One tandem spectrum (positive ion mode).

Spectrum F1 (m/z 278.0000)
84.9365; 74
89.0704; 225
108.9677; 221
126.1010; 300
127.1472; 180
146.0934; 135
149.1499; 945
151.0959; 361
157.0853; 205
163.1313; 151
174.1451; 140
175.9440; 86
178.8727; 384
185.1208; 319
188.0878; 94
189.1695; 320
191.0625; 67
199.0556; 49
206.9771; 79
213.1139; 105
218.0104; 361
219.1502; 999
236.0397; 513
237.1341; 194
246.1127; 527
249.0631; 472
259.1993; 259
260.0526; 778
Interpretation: Formula: undetermined. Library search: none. Retention 2.8 min.

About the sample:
Species: Homo sapiens
MS platform: LTQ Velos ETD
Run details: clinical group: undiagnosed disease network participant (proband or relative); method: LC-MS/MS lipidomics, positive mode; material: blood plasma
Project: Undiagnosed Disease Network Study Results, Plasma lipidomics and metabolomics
